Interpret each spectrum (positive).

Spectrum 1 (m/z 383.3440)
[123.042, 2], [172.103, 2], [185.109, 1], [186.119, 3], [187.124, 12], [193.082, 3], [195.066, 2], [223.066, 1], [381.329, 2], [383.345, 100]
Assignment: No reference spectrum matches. No formula scored well. Observed at 9.4 min.

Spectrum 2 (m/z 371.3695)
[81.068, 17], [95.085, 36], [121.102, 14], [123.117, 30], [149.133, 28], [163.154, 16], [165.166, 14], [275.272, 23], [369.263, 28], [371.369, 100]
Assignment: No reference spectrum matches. No formula scored well. By mass alone: 163.154 C6H19N4O+, 123.117 C9H15+, 95.085 C7H11+. Observed at 9.5 min.

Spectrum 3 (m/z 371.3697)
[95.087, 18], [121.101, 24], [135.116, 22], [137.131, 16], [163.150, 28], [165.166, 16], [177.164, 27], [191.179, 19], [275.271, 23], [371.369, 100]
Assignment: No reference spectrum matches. No formula scored well. By mass alone: 137.131 C10H17+, 135.116 C10H15+, 121.101 C9H13+. Observed at 9.5 min.

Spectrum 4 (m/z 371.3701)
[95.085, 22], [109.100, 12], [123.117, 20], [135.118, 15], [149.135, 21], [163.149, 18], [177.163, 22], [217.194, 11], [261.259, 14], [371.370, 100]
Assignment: Ion formula probably C24H51S+. Observed at 9.5 min.

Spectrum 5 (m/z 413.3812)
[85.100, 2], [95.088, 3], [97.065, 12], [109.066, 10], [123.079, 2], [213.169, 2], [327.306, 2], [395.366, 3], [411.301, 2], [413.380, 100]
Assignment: Ion formula probably C26H53OS+. Observed at 9.6 min.

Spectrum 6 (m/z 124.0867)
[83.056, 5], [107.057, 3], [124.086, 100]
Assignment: Ion formula probably C6H10N3+. A better scan would help confirm this. Observed at 9.6 min.

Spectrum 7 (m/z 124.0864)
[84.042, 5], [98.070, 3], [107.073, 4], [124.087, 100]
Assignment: Ion formula probably C6H10N3+. A better scan would help confirm this. Observed at 9.6 min.

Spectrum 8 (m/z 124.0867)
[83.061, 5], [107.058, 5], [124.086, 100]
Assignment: The ion is C6H10N3+. A better scan would help confirm this. Observed at 9.7 min.

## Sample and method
Organism: Homo sapiens
Instrument: maXis
Study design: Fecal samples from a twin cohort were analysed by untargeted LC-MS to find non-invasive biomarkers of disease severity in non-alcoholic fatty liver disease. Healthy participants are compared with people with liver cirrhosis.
Sample: extract: methanol-water (1:1); clinical group: healthy; method: reverse phase C18, ESI positive, maXis II; material: feces
Project: twin study
